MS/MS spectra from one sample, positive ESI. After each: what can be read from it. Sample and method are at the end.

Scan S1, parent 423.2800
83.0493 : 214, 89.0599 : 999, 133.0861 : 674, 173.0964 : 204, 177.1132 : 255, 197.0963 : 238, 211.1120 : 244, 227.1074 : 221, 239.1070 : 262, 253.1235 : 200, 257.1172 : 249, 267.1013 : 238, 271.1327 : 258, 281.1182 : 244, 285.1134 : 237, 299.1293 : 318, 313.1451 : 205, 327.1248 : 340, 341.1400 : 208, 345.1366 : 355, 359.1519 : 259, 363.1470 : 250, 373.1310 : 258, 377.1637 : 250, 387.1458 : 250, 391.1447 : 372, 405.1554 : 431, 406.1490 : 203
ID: By mass alone: 133.0861 C6H13O3+, 89.0599 C4H9O2+, 83.0493 C5H7O+. Commonly read as 133.0861 (polyethylene glycol unit), 89.0599 (polyethylene glycol unit), though other structures fit. No formula scored well. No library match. RT 5.2 min.

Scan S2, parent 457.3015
75.0445 : 586 [C3H7O2+], 83.0494 : 321 [C5H7O+], 87.0444 : 155 [C4H7O2+], 97.0650 : 248 [C6H9O+], 99.0807 : 106 [C6H11O+], 101.0599 : 115 [C5H9O2+], 109.0651 : 105 [C7H9O+], 113.0599 : 272 [C6H9O2+], 115.0756 : 586 [C6H11O2+], 117.0912 : 999 [C6H13O2+], 127.0755 : 148 [C7H11O2+], 129.0550 : 228 [C6H9O3+], 131.0706 : 331 [C6H11O3+], 133.0862 : 573 [C6H13O3+], 147.0472 : 119, 149.0813 : 283 [C6H13O4+], 173.1180 : 131 [C9H17O3+], 175.1332 : 124 [C9H19O3+], 189.1129 : 98 [C9H17O4+], 191.1283 : 129 [C9H19O4+], 207.1228 : 187 [C9H19O5+], 243.1043 : 96, 265.1651 : 113 [C12H25O6+], 301.1073 : 104, 361.1288 : 103, 422.1454 : 124, 447.3481 : 245, 457.3046 : 141 [C21H45O10+ precursor]
ID: C21H45O10+; most likely C21H44O10 as [M+H]+. No structure assigned. (p = 0.86). RT 5.2 min.

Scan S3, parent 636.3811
79.0546 : 10, 83.0494 : 50 [C5H7O+], 86.0966 : 18, 87.0442 : 85 [C4H7O2+], 89.0599 : 406 [C4H9O2+ (*CCOCCO)], 99.0441 : 15, 117.0548 : 999 [C5H9O3+], 120.0810 : 11, 127.0758 : 32, 128.0706 : 13, 131.0705 : 14, 133.0860 : 280 [C6H13O3+ (*CCOCCOCCO)], 153.0548 : 10, 161.0810 : 101 [C7H13O4+], 170.1553 : 11, 177.1126 : 67 [C8H17O4+ (*CCOCCOCCOCCO)], 189.0919 : 10, 192.0150 : 37, 212.1764 : 35, 261.1591 : 13, 447.3465 : 13
ID: [M+NH4]+ of C27H54O15, probably COC(=O)COCCOCCOCCOCCOCCOCCOCCOCCOCCOCCOCCOCCO. (p = 0.73). RT 5.3 min.
Structure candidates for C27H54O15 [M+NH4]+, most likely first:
  0.73 COC(=O)COCCOCCOCCOCCOCCOCCOCCOCCOCCOCCOCCOCCO
  0.06 O=C(O)CCOCCOCCOCCOCCOCCOCCOCCOCCOCCOCCOCCOCCO
  0.21 not listed

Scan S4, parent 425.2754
75.0444 : 63 [C3H7O2+], 81.0702 : 162 [C6H9+], 83.0494 : 999 [C5H7O+], 85.0651 : 89 [C5H9O+], 87.0443 : 164 [C4H7O2+], 97.0650 : 61 [C6H9O+], 99.0443 : 64 [C5H7O2+], 101.0599 : 107 [C5H9O2+], 109.0651 : 72 [C7H9O+], 111.0807 : 41 [C7H11O+], 113.0599 : 45 [C6H9O2+], 115.0757 : 50 [C6H11O2+], 127.0755 : 341 [C7H11O2+], 129.0912 : 143 [C7H13O2+], 141.0912 : 258 [C8H13O2+], 159.1021 : 77 [C8H15O3+], 227.1071 : 43 [C15H15O2+], 241.1228 : 41, 269.1183 : 48, 287.1294 : 42, 301.1080 : 40, 315.1238 : 42, 329.1403 : 47, 375.1485 : 40, 389.1631 : 41, 393.1676 : 52, 407.1781 : 42, 408.1719 : 39
ID: Tentative composition C20H41O9+. (p = 0.66). RT 5.3 min.

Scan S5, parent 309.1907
83.0494 : 141 [C5H7O+], 89.0599 : 644 [C4H9O2+], 115.0756 : 999 [C6H11O2+], 117.0912 : 513 [C6H13O2+], 127.0755 : 380 [C7H11O2+], 133.0862 : 255 [C6H13O3+], 145.1014 : 134 [C11H13+], 147.0803 : 123 [C10H11O+], 149.0600 : 440 [C9H9O2+], 157.1017 : 121 [C12H13+], 159.1169 : 122 [C12H15+], 161.0963 : 147 [C11H13O+], 175.1120 : 143 [C12H15O+], 175.1335 : 131 [C9H19O3+], 177.1130 : 127 [C8H17O4+], 189.0910 : 173, 203.1067 : 195, 204.1020 : 134, 217.1220 : 131, 227.0491 : 449, 231.1009 : 204, 245.1166 : 153, 249.1144 : 139, 263.1270 : 154, 264.1238 : 208, 277.1662 : 132 [C13H25O6+], 291.1239 : 201, 292.1552 : 142
ID: Tentative composition C14H29O7+. Another ion of the same compound would help confirm this. (p = 0.67). RT 5.3 min.

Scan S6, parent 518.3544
75.0444 : 70 [C3H7O2+], 81.0701 : 205 [C6H9+], 83.0494 : 999 [C5H7O+], 85.0650 : 83 [C5H9O+], 87.0442 : 206 [C4H7O2+], 97.0649 : 42 [C6H9O+], 99.0442 : 73 [C5H7O2+], 101.0599 : 124 [C5H9O2+], 109.0650 : 72 [C7H9O+], 111.0805 : 41 [C7H11O+], 115.0755 : 57 [C6H11O2+], 117.0911 : 49 [C6H13O2+], 127.0755 : 494 [C7H11O2+], 129.0911 : 141 [C7H13O2+], 133.0860 : 41 [C6H13O3+], 141.0912 : 302 [C8H13O2+], 143.0704 : 62 [C7H11O3+], 145.0860 : 35, 157.0862 : 90 [C8H13O3+], 159.1019 : 88 [C8H15O3+], 215.1281 : 53 [C11H19O4+], 217.1437 : 56 [C11H21O4+], 235.1548 : 35, 291.1797 : 34, 367.2332 : 41, 425.2749 : 42 [C20H41O9+], 447.3474 : 52, 501.3274 : 134 [C23H49O11+]
ID: C23H52NO11+; most likely C23H48O11 as [M+NH4]+. No structure assigned. (p = 0.80). RT 5.3 min.

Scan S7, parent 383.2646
75.0444 : 312 [C3H7O2+], 83.0494 : 80 [C5H7O+], 97.0649 : 153 [C6H9O+], 99.0806 : 155 [C6H11O+], 113.0600 : 140 [C6H9O2+], 115.0756 : 368 [C6H11O2+], 117.0548 : 136 [C5H9O3+], 117.0912 : 999 [C6H13O2+], 133.0862 : 318 [C6H13O3+], 173.1177 : 116 [C9H17O3+], 175.1333 : 163 [C9H19O3+], 189.0915 : 82 [C12H13O2+], 191.1282 : 110 [C9H19O4+], 227.1069 : 84, 231.1020 : 107, 259.0959 : 92, 259.1337 : 112, 287.1280 : 131, 301.1440 : 84, 305.1025 : 82, 305.1392 : 92, 319.1547 : 92, 333.1350 : 99, 347.1505 : 91, 348.1499 : 84, 351.1525 : 100, 365.1624 : 87, 366.1595 : 112
ID: C18H39O8+; most likely C18H38O8 as [M+H]+. No structure assigned. (p = 0.85). RT 5.3 min.

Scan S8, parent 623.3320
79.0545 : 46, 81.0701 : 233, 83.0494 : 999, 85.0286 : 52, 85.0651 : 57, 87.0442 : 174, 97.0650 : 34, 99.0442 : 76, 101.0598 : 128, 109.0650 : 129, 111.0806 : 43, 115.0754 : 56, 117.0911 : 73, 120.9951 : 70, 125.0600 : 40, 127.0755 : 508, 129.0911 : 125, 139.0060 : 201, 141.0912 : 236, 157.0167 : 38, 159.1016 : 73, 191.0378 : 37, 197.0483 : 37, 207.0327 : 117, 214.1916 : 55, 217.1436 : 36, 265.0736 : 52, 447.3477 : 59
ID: By mass alone: 159.1016 C8H15O3+, 141.0912 C8H13O2+, 129.0911 C7H13O2+, 127.0755 C7H11O2+, 117.0911 C6H13O2+, 115.0754 C6H11O2+, 109.0650 C7H9O+, 101.0598 C5H9O2+, 99.0442 C5H7O2+, 87.0442 C4H7O2+, 85.0651 C5H9O+, 85.0286 C4H5O2+, 83.0494 C5H7O+, 81.0701 C6H9+. Ranked ion formulas (unconfirmed): C26H55O14S+ (score 0.12, explains 94%). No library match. RT 5.3 min.

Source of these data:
Source given for the study: environmental samples
MS platform: Q Exactive
Setting: coral reef, Moorea
Material: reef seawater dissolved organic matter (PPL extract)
Extract: solid-phase extraction (PPL)
Project: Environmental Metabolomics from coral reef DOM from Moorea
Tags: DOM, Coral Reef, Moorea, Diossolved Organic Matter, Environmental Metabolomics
